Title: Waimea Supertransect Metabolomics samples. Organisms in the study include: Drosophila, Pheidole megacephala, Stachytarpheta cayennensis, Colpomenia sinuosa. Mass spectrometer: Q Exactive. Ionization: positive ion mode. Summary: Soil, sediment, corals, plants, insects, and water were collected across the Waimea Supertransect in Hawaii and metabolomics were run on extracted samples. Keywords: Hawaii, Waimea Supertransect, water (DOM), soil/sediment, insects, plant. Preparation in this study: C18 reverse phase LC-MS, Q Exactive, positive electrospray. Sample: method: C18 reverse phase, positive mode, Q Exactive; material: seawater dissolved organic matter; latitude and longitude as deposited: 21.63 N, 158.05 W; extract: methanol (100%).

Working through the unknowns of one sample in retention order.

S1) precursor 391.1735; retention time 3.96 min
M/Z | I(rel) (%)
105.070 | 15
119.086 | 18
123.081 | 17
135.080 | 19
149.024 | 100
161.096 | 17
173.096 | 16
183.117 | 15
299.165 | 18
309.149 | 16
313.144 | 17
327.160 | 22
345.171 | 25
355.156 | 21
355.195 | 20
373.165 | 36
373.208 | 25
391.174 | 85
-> Reads as calcium adduct ion (CaC16H33NO5S+).

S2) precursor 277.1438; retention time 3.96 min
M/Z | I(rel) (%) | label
133.102 | 33 | C10H13+ (loss of C6H8O4)
157.101 | 24 | C12H13+ (loss of C4H8O4)
161.096 | 23 | C11H13O+ (loss of C5H8O3)
171.118 | 24 | C13H15+ (loss of C3H6O4)
175.076 | 21 | C11H11O2+ (loss of C5H10O2)
189.091 | 29 | C12H13O2+ (loss of C4H8O2)
189.128 | 27 | C13H17O+ (loss of C3H4O3)
213.091 | 22 | C14H13O2+ (loss of C2H8O2)
213.128 | 22 | C15H17O+ (loss of CH2O2 + H2O)
217.085 | 63 | 
217.122 | 35 | 
231.102 | 41 | C14H15O3+ (loss of C2H6O)
231.138 | 50 | C15H19O2+ (loss of CH2O2)
232.170 | 63 | 
259.097 | 58 | 
259.133 | 48 | C16H19O3+ (loss of H2O)
260.164 | 29 | 
277.143 | 100 | C16H21O4+ precursor
-> The ion is C16H21O4+.

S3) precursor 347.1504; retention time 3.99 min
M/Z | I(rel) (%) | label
135.080 | 15 | C9H11O+
157.101 | 15 | C12H13+ (loss of C7H10O6)
161.096 | 17 | C11H13O+ (loss of C8H10O5)
227.106 | 17 | 
241.122 | 28 | 
255.139 | 16 | C17H19O2+ (loss of C2H4O4)
269.118 | 19 | C17H17O3+ (loss of C2H6O3)
283.134 | 24 | C18H19O3+ (loss of CH2O2 + H2O)
283.170 | 19 | 
287.129 | 18 | C17H19O4+ (loss of C2H4O2)
287.165 | 15 | 
301.144 | 31 | C18H21O4+ (loss of CH2O2)
301.181 | 22 | 
311.129 | 20 | C19H19O4+ (loss of 2 H2O)
311.165 | 23 | 
329.139 | 37 | C19H21O5+ (loss of H2O)
329.176 | 37 | 
347.149 | 100 | C19H23O6+ precursor
-> Ion C19H23O6+, likely [M+H]+ of C19H22O6; structure open.
Structure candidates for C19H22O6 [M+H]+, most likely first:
Gibberellic acid, C=C1CC23CC1(O)CCC2C12C=CC(O)C(C)(C(=O)O1)C2C3C(=O)O, p=0.16
Ponalactone A, CC(C)C1OC(=O)C=C2C1=CC1OC(=O)C3(C)C(O)C4OC4C2(C)C13, p=0.06
other, p=0.78

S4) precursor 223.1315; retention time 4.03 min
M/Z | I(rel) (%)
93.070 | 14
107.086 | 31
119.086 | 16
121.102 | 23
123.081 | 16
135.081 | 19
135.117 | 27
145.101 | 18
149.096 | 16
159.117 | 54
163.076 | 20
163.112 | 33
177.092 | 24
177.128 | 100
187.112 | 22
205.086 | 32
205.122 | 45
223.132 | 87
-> Precursor loses H2O to 205.122, CH2O2 to 177.128, C2H4O2 to 163.112, CH2O2 + H2O to 159.117. Fragments with one fitting formula: 159.117 C12H15+, 145.101 C11H13+, 135.117 C10H15+, 123.081 C8H11O+, 121.102 C9H13+, 119.086 C9H11+, 107.086 C8H11+, 93.070 C7H9+. Formula: undetermined. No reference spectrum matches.

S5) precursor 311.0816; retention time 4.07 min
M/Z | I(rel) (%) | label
92.050 | 12 | C6H6N+
107.086 | 10 | C8H11+
108.045 | 31 | C6H6NO+
119.086 | 12 | C9H11+ (loss of C3H4N4O4S)
123.081 | 12 | C8H11O+ (loss of C4H4N4O3S)
137.060 | 11 | C8H9O2+ (loss of C4H6N4O2S)
156.012 | 56 | C6H6NO2S+ (loss of C6H9N3O2)
156.077 | 65 | C6H10N3O2+ (loss of C6H5NO2S)
159.117 | 10 | 
187.112 | 13 | 
205.123 | 9 | 
218.023 | 11 | C6H8N3O4S+ (loss of C6H7N)
233.117 | 18 | C12H15N3O2+•
245.103 | 18 | 
247.133 | 13 | 
251.127 | 12 | 
293.139 | 13 | 
311.081 | 100 | C12H15N4O4S+ precursor
-> [M+H]+ of C12H14N4O4S; best candidate, uncertain: Sulfadimethoxine, COc1cc(NS(=O)(=O)c2ccc(N)cc2)nc(OC)n1. Class: Benzene and substituted derivatives.
Structure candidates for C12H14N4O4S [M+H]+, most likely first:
Sulfadimethoxine, COc1cc(NS(=O)(=O)c2ccc(N)cc2)nc(OC)n1, p=0.57
Sulfadoxine, COc1ncnc(NS(=O)(=O)c2ccc(N)cc2)c1OC, p=0.17
sulphamoprine, COc1cc(OC)nc(NS(=O)(=O)c2ccc(N)cc2)n1, p=0.08
other, p=0.18

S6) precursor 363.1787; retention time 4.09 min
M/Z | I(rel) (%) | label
95.086 | 20 | C7H11+
109.065 | 22 | C7H9O+
133.101 | 21 | C10H13+
157.102 | 22 | C12H13+
159.117 | 20 | C12H15+
215.107 | 21 | C14H15O2+ (loss of C6H12O4)
257.117 | 20 | 
257.154 | 22 | C17H21O2+ (loss of C3H6O4)
281.154 | 23 | C19H21O2+ (loss of CH6O4)
285.150 | 25 | C18H21O3+ (loss of C2H6O3)
299.128 | 24 | C18H19O4+ (loss of C2H8O2)
299.165 | 43 | C19H23O3+ (loss of CH2O2 + H2O)
303.160 | 24 | C18H23O4+ (loss of C2H4O2)
317.175 | 32 | C19H25O4+ (loss of CH2O2)
327.160 | 49 | C20H23O4+ (loss of 2 H2O)
345.133 | 23 | 
345.170 | 65 | C20H25O5+ (loss of H2O)
363.180 | 100 | C20H27O6+ precursor
-> Ion C20H27O6+, likely [M+H]+ of C20H26O6; structure open.

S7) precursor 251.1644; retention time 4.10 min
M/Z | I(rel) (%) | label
93.071 | 33 | C7H9+ (loss of C8H14O3)
105.070 | 32 | C8H9+ (loss of C7H14O3)
107.086 | 29 | C8H11+ (loss of C7H12O3)
119.086 | 30 | C9H11+ (loss of C6H12O3)
121.102 | 27 | C9H13+ (loss of C6H10O3)
133.101 | 38 | C10H13+ (loss of C5H10O3)
145.102 | 45 | C11H13+ (loss of C4H10O3)
147.117 | 31 | C11H15+ (loss of C4H8O3)
149.096 | 30 | C10H13O+ (loss of C5H10O2)
159.117 | 32 | C12H15+ (loss of C3H8O3)
163.112 | 37 | C11H15O+ (loss of C4H8O2)
169.123 | 34 | C10H17O2+ (loss of C5H6O)
191.107 | 52 | C12H15O2+ (loss of C3H8O)
205.123 | 45 | C13H17O2+ (loss of C2H6O)
215.143 | 41 | C15H19O+ (loss of 2 H2O)
233.118 | 61 | 
233.154 | 85 | C15H21O2+ (loss of H2O)
251.165 | 100 | C15H23O3+ precursor
-> Ion C15H23O3+, likely [M+H]+ of C15H22O3; structure open.

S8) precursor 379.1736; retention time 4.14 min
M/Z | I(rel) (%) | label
107.086 | 46 | C8H11+
119.086 | 41 | C9H11+
133.102 | 41 | C10H13+
135.081 | 40 | C9H11O+
157.102 | 43 | C12H13+
187.112 | 40 | C13H15O+ (loss of C7H12O6)
199.112 | 41 | C14H15O+ (loss of C6H12O6)
255.138 | 41 | C17H19O2+ (loss of C3H8O5)
297.149 | 44 | C19H21O3+ (loss of CH6O4)
301.144 | 49 | C18H21O4+ (loss of C2H6O3)
315.160 | 58 | C19H23O4+ (loss of CH2O2 + H2O)
315.197 | 41 | 
333.171 | 50 | C19H25O5+ (loss of CH2O2)
343.154 | 44 | C20H23O5+ (loss of 2 H2O)
343.192 | 49 | 
361.165 | 78 | C20H25O6+ (loss of H2O)
361.203 | 42 | 
379.175 | 100 | C20H27O7+ precursor
-> Ion formula probably C20H27O7+. This scan alone may not settle the call.

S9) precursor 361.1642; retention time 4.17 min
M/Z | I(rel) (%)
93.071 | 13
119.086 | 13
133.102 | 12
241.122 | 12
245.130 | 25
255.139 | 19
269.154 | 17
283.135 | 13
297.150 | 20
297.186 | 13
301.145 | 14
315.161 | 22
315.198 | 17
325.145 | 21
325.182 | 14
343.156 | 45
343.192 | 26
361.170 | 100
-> Precursor loses CH2O2 to 315.161. Fragments with one fitting formula: 133.102 C10H13+, 119.086 C9H11+, 93.071 C7H9+. Formula: undetermined. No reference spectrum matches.

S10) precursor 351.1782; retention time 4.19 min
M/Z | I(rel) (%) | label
107.086 | 41 | C8H11+
133.102 | 39 | C10H13+
157.101 | 39 | C12H13+ (loss of C7H14O6)
159.117 | 41 | C12H15+ (loss of C7H12O6)
171.117 | 38 | C13H15+ (loss of C6H12O6)
175.112 | 38 | C12H15O+ (loss of C7H12O5)
187.112 | 38 | C13H15O+ (loss of C6H12O5)
231.138 | 41 | 
245.154 | 38 | C16H21O2+ (loss of C3H6O4)
259.133 | 40 | C16H19O3+ (loss of C3H8O3)
273.149 | 49 | C17H21O3+ (loss of C2H6O3)
287.165 | 66 | C18H23O3+ (loss of CH2O2 + H2O)
291.160 | 41 | C17H23O4+ (loss of C2H4O2)
305.176 | 41 | C18H25O4+ (loss of CH2O2)
315.160 | 55 | C19H23O4+ (loss of 2 H2O)
333.133 | 38 | 
333.170 | 100 | C19H25O5+ (loss of H2O)
351.180 | 93 | C19H27O6+ precursor
-> Ion C19H27O6+, likely [M+H]+ of C19H26O6; structure open.

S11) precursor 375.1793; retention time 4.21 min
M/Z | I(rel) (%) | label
107.086 | 14 | C8H11+
109.065 | 13 | C7H9O+
119.086 | 16 | C9H11+
133.101 | 13 | C10H13+
145.101 | 15 | C11H13+
173.096 | 13 | C12H13O+
185.097 | 15 | C13H13O+ (loss of C8H14O5)
187.112 | 13 | C13H15O+ (loss of C8H12O5)
297.150 | 18 | C19H21O3+ (loss of C2H6O3)
311.165 | 21 | C20H23O3+ (loss of CH2O2 + H2O)
315.160 | 17 | C19H23O4+ (loss of C2H4O2)
329.176 | 26 | C20H25O4+ (loss of CH2O2)
339.160 | 19 | C21H23O4+ (loss of 2 H2O)
339.196 | 16 | 
357.133 | 14 | 
357.170 | 44 | C21H25O5+ (loss of H2O)
357.207 | 19 | 
375.180 | 100 | C21H27O6+ precursor
-> Ion formula probably C21H27O6+. Class: Prenol lipids.

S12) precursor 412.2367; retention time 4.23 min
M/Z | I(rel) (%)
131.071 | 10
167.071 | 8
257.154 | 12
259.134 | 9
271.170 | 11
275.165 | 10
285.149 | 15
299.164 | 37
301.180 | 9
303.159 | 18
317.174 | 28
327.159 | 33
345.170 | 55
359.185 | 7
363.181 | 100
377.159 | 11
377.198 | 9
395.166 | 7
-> Fragments with one fitting formula: 131.071 C6H11O3+. Formula: undetermined. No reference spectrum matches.

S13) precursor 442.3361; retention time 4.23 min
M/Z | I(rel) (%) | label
89.060 | 7 | C4H9O2+
99.045 | 22 | C5H7O2+
99.081 | 6 | C6H11O+
101.097 | 4 | C6H13O+
107.086 | 5 | C8H11+
109.065 | 5 | C7H9O+
115.076 | 8 | C6H11O2+
117.091 | 100 | C6H13O2+
133.087 | 5 | C6H13O3+
175.133 | 41 | C9H19O3+
233.175 | 12 | C12H25O4+
251.186 | 5 | C12H27O5+ (loss of C9H21NO3)
347.149 | 5 | 
361.164 | 5 | 
389.158 | 4 | 
389.199 | 7 | 
407.168 | 8 | 
425.311 | 12 | C21H45O8+ (loss of NH3)
-> [M+NH4]+ of C21H44O8; best candidate, uncertain: PPG (7), CC(O)COC(C)COC(C)COC(C)COC(C)COC(C)COC(C)CO. Class: Organooxygen compounds.
Structure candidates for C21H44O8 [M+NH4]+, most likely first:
PPG (7), CC(O)COC(C)COC(C)COC(C)COC(C)COC(C)COC(C)CO, p=0.63
CC(O)COCC(C)OCC(C)OCC(C)OCC(C)OCC(C)OCC(C)O, p=0.04
other, p=0.33

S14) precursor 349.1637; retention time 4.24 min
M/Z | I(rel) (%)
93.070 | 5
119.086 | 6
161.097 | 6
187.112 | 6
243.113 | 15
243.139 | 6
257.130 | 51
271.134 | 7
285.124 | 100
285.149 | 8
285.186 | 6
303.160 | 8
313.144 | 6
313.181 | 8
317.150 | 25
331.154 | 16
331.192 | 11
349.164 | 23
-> Ion formula probably C19H25O6+. Some main peaks are unassigned, so the spectrum may be mixed.

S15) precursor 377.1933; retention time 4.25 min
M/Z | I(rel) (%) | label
107.086 | 30 | C8H11+
109.066 | 31 | C7H9O+
119.086 | 26 | C9H11+
123.081 | 31 | C8H11O+
133.102 | 31 | C10H13+
145.102 | 28 | C11H13+
157.102 | 26 | C12H13+
161.097 | 32 | C11H13O+
229.123 | 26 | C15H17O2+ (loss of C6H12O4)
299.128 | 26 | C18H19O4+ (loss of C3H10O2)
313.144 | 26 | C19H21O4+ (loss of C2H8O2)
313.181 | 36 | C20H25O3+ (loss of CH2O2 + H2O)
331.158 | 25 | 
331.190 | 26 | 
341.175 | 41 | C21H25O4+ (loss of 2 H2O)
359.149 | 38 | 
359.186 | 78 | C21H27O5+ (loss of H2O)
377.196 | 100 | C21H29O6+ precursor
-> Ion formula probably C21H29O6+.

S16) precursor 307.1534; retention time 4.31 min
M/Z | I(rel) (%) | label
123.081 | 25 | C8H11O+ (loss of C9H12O4)
151.076 | 100 | C9H11O2+ (loss of C8H12O3)
171.117 | 29 | C13H15+ (loss of C4H8O5)
173.097 | 24 | C12H13O+ (loss of C5H10O4)
187.112 | 22 | C13H15O+ (loss of C4H8O4)
189.128 | 36 | C13H17O+ (loss of C4H6O4)
201.128 | 27 | C14H17O+ (loss of C3H6O4)
207.138 | 42 | C13H19O2+ (loss of C4H4O3)
215.143 | 22 | C15H19O+ (loss of C2H4O4)
229.123 | 29 | C15H17O2+ (loss of C2H6O3)
243.138 | 29 | C16H19O2+ (loss of CH2O2 + H2O)
243.175 | 22 | 
247.133 | 24 | C15H19O3+ (loss of C2H4O2)
261.149 | 32 | C16H21O3+ (loss of CH2O2)
271.168 | 23 | 
289.144 | 45 | C17H21O4+ (loss of H2O)
289.181 | 37 | 
307.154 | 96 | C17H23O5+ precursor
-> Ion C17H23O5+, likely [M+H]+ of C17H22O5; structure open.
Structure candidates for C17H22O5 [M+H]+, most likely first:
Tenulin, CC1CC2OC(=O)C3(C)C2C(OC3(C)O)C2(C)C(=O)C=CC12, p=0.10
Arnicolide A, CC(=O)OC1C2C(CC(C)C3C=CC(=O)C31C)OC(=O)C2C, p=0.04
other, p=0.86

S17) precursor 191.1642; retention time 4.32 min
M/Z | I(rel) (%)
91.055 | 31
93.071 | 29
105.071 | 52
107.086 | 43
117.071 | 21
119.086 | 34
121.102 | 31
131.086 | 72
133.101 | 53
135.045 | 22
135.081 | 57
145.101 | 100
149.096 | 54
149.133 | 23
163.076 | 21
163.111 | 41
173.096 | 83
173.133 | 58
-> Ion C10H23O3+, likely [M+H]+ of C10H22O3; structure open. Some main peaks are unassigned, so the spectrum may be mixed.

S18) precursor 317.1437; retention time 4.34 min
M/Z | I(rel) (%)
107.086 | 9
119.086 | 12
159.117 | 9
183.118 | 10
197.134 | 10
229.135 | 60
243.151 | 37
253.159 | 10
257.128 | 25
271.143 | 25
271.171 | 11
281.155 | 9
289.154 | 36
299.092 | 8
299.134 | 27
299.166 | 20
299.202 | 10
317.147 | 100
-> Reads as calcium adduct ion (CaC12H27N3O2S+).

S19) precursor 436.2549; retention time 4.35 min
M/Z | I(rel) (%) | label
83.050 | 5 | C5H7O+
101.060 | 27 | C5H9O2+ (*CCCCC(=O)O)
111.045 | 56 | C6H7O2+
129.055 | 61 | C6H9O3+
147.065 | 32 | C6H11O4+ (*OC(=O)CCCCC(=O)O)
183.102 | 15 | C10H15O3+
201.112 | 100 | C10H17O4+
311.149 | 3 | 
329.160 | 13 | 
401.216 | 7 | 
-> Likely (AA-BD)2 linear, O=C(O)CCCCC(=O)OCCCCOC(=O)CCCCC(=O)OCCCCO (C20H34O9, [M+NH4]+). Class: Hydroxy acids and derivatives.
Structure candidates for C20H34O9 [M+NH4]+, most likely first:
(AA-BD)2 linear, O=C(O)CCCCC(=O)OCCCCOC(=O)CCCCC(=O)OCCCCO, p=0.82
other, p=0.18

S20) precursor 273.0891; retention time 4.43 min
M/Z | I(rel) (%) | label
91.055 | 2 | 
95.050 | 3 | 
98.985 | 8 | H4O4P+ (loss of C12H14O)
107.050 | 6 | C7H7O+ (loss of C5H11O4P)
115.055 | 8 | C9H7+ (loss of C3H11O5P)
117.070 | 14 | C9H9+ (loss of C3H9O5P)
135.081 | 3 | 
144.045 | 3 | 
175.016 | 64 | C6H8O4P+ (loss of C6H10O)
187.016 | 78 | C7H8O4P+ (loss of C5H10O)
197.037 | 4 | 
205.027 | 5 | C7H10O5P+ (loss of C5H8)
215.047 | 100 | C9H12O4P+ (loss of C3H6O)
273.088 | 5 | C12H18O5P+ precursor
-> Ion formula probably C12H18O5P+.

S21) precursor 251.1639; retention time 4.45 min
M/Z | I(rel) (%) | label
81.071 | 16 | C6H9+ (loss of C9H14O3)
95.086 | 14 | C7H11+ (loss of C8H12O3)
105.070 | 16 | C8H9+ (loss of C7H14O3)
107.086 | 18 | C8H11+ (loss of C7H12O3)
133.101 | 16 | C10H13+ (loss of C5H10O3)
145.101 | 33 | C11H13+ (loss of C4H10O3)
147.117 | 25 | C11H15+ (loss of C4H8O3)
151.112 | 100 | C10H15O+ (loss of C5H8O2)
163.112 | 19 | C11H15O+ (loss of C4H8O2)
173.133 | 31 | C13H17+ (loss of C2H6O3)
187.149 | 15 | C14H19+ (loss of CH2O2 + H2O)
191.107 | 17 | C12H15O2+ (loss of C3H8O)
191.143 | 26 | C13H19O+ (loss of C2H4O2)
205.159 | 19 | C14H21O+ (loss of CH2O2)
215.143 | 21 | C15H19O+ (loss of 2 H2O)
219.138 | 30 | C14H19O2+ (loss of CH4O)
233.154 | 76 | C15H21O2+ (loss of H2O)
251.165 | 54 | C15H23O3+ precursor
-> Ion formula probably C15H23O3+. This scan alone may not settle the call.

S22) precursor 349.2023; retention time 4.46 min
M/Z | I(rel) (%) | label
93.070 | 27 | C7H9+
107.086 | 41 | C8H11+
133.101 | 28 | C10H13+
145.102 | 34 | C11H13+
159.117 | 30 | C12H15+ (loss of C8H14O5)
229.123 | 26 | C15H17O2+ (loss of C5H12O3)
243.138 | 35 | C16H19O2+ (loss of C4H10O3)
257.155 | 29 | C17H21O2+ (loss of C3H8O3)
271.137 | 31 | 
271.167 | 37 | 
285.186 | 44 | C19H25O2+ (loss of CH2O2 + H2O)
289.181 | 27 | C18H25O3+ (loss of C2H4O2)
303.160 | 41 | C18H23O4+ (loss of C2H6O)
303.196 | 31 | C19H27O3+ (loss of CH2O2)
313.180 | 49 | C20H25O3+ (loss of 2 H2O)
331.154 | 50 | 
331.191 | 89 | C20H27O4+ (loss of H2O)
349.201 | 100 | C20H29O5+ precursor
-> Ion C20H29O5+, likely [M+H]+ of C20H28O5; structure open.

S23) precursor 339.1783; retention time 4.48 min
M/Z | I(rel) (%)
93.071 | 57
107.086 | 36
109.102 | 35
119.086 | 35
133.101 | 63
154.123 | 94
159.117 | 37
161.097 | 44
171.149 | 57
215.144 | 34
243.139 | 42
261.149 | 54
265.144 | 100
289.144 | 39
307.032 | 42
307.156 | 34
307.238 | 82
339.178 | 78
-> Fragments with one fitting formula: 159.117 C12H15+, 133.101 C10H13+, 119.086 C9H11+, 109.102 C8H13+, 107.086 C8H11+, 93.071 C7H9+. Formula: undetermined. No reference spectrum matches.

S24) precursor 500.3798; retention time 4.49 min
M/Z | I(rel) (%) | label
95.086 | 4 | 
97.066 | 4 | 
99.044 | 4 | 
99.081 | 7 | C6H11O+
107.086 | 4 | 
109.065 | 4 | 
115.076 | 10 | C6H11O2+
117.091 | 100 | C6H13O2+
119.086 | 4 | 
121.101 | 5 | C9H13+
123.081 | 3 | 
145.101 | 4 | 
175.112 | 3 | 
175.133 | 46 | C9H19O3+
177.091 | 3 | 
233.175 | 16 | C12H25O4+
251.187 | 3 | 
483.351 | 8 | 
-> [M+NH4]+ of C24H50O9; best candidate, uncertain: PPG (8), CC(O)COC(C)COC(C)COC(C)COC(C)COC(C)COC(C)COC(C)CO. Class: Organooxygen compounds.
Structure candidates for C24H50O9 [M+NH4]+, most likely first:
PPG (8), CC(O)COC(C)COC(C)COC(C)COC(C)COC(C)COC(C)COC(C)CO, p=0.63
OCCCOCCCOCCCOCCCOCCCOCCCOCCCOCCCO, p=0.05
CC(O)COC(C)COC(C)COC(C)COCC(C)OCC(C)OCC(C)OCC(C)O, p=0.04
other, p=0.28

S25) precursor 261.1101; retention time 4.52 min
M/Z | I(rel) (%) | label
119.086 | 5 | C9H11+ (loss of C4H7NaO4)
131.086 | 4 | C10H11+ (loss of C3H7NaO4)
145.102 | 6 | C11H13+ (loss of C2H5NaO4)
159.081 | 5 | C11H11O+ (loss of C2H7NaO3)
159.117 | 6 | C12H15+ (loss of CH3NaO4)
171.117 | 7 | 
173.096 | 7 | C12H13O+ (loss of CH5NaO3)
173.133 | 6 | 
187.112 | 9 | C13H15O+ (loss of H3NaO3)
197.096 | 7 | 
201.092 | 8 | C13H13O2+ (loss of H5NaO2)
201.128 | 7 | 
215.107 | 23 | 
215.143 | 7 | 
233.117 | 7 | 
243.102 | 9 | 
243.138 | 10 | 
261.111 | 100 | C13H18NaO4+ precursor
-> Ion C13H18NaO4+, likely [M+Na]+ of C13H18O4; structure open. This scan alone may not settle the call.
